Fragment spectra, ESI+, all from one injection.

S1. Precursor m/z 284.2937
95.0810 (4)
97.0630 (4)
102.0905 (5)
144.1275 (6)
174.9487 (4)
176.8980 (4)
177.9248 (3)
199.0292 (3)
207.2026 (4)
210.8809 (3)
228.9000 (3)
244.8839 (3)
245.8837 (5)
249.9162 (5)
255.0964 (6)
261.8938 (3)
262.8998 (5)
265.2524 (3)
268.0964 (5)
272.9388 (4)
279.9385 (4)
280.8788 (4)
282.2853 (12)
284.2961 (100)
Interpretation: Ion formula probably C18H38NO+. A better scan would help confirm this. Observed at 10.2 min.

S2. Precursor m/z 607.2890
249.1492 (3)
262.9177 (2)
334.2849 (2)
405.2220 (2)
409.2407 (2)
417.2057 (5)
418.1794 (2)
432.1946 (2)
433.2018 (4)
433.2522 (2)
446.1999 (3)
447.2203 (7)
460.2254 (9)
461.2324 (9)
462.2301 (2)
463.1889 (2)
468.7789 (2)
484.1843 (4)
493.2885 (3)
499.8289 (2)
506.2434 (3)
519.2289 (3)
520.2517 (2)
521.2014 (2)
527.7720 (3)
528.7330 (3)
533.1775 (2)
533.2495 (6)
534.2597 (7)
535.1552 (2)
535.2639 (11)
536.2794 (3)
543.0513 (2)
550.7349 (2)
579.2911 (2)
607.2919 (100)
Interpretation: Likely formula C36H38N4O5 ([M+H]+, ion C36H39N4O5+). A better scan would help confirm this. Observed at 10.2 min.
Fragment ions: 249.1492 C15H21O3+; 405.2220 C30H29O+; 418.1794 C29H24NO2+; 433.2522 C32H33O+; 447.2203 C29H27N4O+; 461.2324 C30H29N4O+; 463.1889 C31H27O4+; 484.1843 C28H26N3O5+; 493.2885 C33H37N2O2+; 506.2434 C32H32N3O3+; 519.2289 C33H31N2O4+ loss of C3H8N2O; 520.2517 C34H34NO4+ loss of C2H5N3O; 533.2495 C33H33N4O3+ loss of C3H6O2; 534.2597 C35H36NO4+ loss of CH3N3O; 536.2794 C35H38NO4+ loss of CHN3O; 579.2911 C35H39N4O4+ loss of CO; 607.2919 C36H39N4O5+ precursor

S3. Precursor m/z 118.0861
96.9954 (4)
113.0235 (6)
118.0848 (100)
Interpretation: The ion is C5H12NO2+. A better scan would help confirm this. Observed at 10.0 min.

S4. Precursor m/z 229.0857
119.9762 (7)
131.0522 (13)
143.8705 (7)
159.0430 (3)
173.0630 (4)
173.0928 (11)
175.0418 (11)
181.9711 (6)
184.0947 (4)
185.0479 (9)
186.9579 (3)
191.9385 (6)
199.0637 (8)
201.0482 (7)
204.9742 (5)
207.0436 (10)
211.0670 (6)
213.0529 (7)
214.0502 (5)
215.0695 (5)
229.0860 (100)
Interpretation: The ion is C14H13O3+. A better scan would help confirm this. Observed at 9.9 min.

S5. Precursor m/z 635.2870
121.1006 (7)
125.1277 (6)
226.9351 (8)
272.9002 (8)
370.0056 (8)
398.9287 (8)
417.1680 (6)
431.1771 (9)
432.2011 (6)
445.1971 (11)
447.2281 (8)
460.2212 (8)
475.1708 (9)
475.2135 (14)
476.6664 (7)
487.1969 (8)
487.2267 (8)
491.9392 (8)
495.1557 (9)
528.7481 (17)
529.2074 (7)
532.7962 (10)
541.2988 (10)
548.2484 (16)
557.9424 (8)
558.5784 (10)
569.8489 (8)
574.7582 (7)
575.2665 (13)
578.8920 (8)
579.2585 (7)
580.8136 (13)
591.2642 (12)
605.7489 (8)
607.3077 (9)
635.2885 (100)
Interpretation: Ion formula probably C37H39N4O6+. A better scan would help confirm this. Observed at 10.5 min.

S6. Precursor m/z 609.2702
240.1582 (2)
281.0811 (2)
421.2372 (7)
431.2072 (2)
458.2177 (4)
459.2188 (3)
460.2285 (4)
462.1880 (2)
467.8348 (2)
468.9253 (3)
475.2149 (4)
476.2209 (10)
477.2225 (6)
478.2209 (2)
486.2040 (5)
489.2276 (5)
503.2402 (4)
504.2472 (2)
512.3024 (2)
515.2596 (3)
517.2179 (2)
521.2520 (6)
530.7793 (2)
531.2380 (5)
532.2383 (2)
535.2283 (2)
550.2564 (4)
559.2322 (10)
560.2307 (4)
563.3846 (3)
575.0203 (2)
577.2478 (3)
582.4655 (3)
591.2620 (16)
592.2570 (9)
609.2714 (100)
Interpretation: Ion formula probably C35H37N4O6+. Class: Tetrapyrroles and derivatives. Observed at 9.7 min.
Fragment ions: 240.1582 C13H22NO3+; 431.2072 C25H27N4O3+; 460.2285 C32H30NO2+; 477.2225 C29H33O6+; 478.2209 C28H32NO6+; 504.2472 C29H34N3O5+; 521.2520 C32H33N4O3+ loss of C3H4O3; 531.2380 C33H31N4O3+ loss of C2H6O3; 559.2322 C34H31N4O4+ loss of CH6O2; 577.2478 C34H33N4O5+ loss of CH4O; 591.2620 C35H35N4O5+ loss of H2O; 609.2714 C35H37N4O6+ precursor

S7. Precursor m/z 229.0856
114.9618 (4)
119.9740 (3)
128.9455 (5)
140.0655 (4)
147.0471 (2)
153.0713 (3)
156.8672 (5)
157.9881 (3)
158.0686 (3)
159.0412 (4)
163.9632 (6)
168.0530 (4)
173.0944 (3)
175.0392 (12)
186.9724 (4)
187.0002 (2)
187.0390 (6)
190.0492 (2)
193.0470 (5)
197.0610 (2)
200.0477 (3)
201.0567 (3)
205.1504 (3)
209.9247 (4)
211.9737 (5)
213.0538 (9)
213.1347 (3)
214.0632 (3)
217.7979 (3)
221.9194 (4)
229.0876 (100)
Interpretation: The ion is C14H13O3+. Observed at 10.5 min.

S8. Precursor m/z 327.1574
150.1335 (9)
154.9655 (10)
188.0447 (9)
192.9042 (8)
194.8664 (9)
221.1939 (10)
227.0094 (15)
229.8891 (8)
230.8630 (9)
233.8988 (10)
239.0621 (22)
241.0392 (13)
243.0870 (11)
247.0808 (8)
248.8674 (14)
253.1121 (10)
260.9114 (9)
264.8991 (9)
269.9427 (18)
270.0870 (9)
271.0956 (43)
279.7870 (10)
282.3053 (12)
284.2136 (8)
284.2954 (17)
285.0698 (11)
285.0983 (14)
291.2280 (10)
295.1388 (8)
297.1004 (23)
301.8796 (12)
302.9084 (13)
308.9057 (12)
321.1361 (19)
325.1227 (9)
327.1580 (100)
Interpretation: Ion formula probably C20H23O4+. A better scan would help confirm this. Much of the strong signal is not assigned to this ion. Observed at 10.2 min.

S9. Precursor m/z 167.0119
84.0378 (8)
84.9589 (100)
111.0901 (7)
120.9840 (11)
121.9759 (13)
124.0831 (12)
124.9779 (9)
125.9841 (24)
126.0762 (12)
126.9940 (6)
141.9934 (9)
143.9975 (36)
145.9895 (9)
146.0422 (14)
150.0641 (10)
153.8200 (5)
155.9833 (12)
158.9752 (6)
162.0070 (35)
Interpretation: Reads as inorganic or metal-containing ion. Observed at 10.2 min.

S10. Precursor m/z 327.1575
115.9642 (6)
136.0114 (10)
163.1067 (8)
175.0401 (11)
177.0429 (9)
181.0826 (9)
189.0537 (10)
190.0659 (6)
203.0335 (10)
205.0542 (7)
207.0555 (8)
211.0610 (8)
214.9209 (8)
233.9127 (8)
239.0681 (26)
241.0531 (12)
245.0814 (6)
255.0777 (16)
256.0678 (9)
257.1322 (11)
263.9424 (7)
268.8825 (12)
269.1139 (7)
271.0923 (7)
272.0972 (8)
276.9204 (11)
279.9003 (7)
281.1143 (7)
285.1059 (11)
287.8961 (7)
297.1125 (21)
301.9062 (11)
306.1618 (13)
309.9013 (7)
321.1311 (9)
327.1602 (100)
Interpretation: The ion is C20H23O4+. A better scan would help confirm this. Observed at 9.7 min.

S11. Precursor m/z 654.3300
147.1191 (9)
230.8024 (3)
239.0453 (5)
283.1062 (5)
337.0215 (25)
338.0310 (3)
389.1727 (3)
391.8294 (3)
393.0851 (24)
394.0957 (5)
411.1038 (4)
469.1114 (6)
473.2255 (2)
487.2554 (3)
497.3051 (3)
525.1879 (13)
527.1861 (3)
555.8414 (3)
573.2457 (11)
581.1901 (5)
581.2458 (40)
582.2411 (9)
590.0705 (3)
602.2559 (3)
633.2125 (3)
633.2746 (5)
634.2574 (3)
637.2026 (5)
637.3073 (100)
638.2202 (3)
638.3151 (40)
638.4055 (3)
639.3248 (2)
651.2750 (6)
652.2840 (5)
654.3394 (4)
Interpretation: Ion formula probably C23H49N7NaO13+. Another ion of the same compound would help confirm this. Observed at 10.0 min.

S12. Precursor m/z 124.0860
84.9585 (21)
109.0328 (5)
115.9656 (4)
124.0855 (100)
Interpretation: The ion is C6H10N3+. A better scan would help confirm this. Observed at 9.7 min.

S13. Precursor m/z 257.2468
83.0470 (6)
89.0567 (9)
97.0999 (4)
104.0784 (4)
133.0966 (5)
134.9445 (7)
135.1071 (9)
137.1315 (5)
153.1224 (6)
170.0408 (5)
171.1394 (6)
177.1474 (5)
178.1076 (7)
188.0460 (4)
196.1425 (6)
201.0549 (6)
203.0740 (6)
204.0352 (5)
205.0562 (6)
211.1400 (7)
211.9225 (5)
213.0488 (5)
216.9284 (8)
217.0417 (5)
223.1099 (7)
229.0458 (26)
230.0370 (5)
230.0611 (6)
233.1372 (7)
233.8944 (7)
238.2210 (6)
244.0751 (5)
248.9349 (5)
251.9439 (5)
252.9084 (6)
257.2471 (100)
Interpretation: Ion formula probably C16H33O2+. A better scan would help confirm this. Observed at 10.1 min.

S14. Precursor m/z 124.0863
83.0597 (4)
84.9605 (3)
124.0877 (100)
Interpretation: Ion formula probably C6H10N3+. A better scan would help confirm this. Observed at 10.3 min.
Fragment ions: 83.0597 C4H7N2+ loss of C2H3N; 124.0877 C6H10N3+ precursor

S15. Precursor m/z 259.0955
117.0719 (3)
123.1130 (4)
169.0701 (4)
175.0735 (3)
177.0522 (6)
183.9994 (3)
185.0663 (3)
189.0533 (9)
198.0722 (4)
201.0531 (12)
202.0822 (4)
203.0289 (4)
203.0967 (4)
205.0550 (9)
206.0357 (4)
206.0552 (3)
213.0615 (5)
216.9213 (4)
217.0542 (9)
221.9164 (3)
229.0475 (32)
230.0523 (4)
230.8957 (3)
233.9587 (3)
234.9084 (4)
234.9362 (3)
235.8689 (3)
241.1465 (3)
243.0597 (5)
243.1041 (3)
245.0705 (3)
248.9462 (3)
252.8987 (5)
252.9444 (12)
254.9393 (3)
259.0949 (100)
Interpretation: Ion formula probably C15H15O4+. Observed at 10.3 min.

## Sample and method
Species: Citrus sinensis
Instrument: maXis 4G
Study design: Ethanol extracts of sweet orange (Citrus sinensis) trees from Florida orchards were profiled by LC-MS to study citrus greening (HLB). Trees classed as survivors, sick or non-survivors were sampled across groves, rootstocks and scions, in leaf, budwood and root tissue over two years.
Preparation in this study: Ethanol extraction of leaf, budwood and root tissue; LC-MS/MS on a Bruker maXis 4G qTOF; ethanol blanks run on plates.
Material: Budwood
Strain: Hamlin scion
Health: Sick
Setting: orchard grove
Disease rating: 3
Extract: ethanol
Genotype: rootstock Swingle
Title: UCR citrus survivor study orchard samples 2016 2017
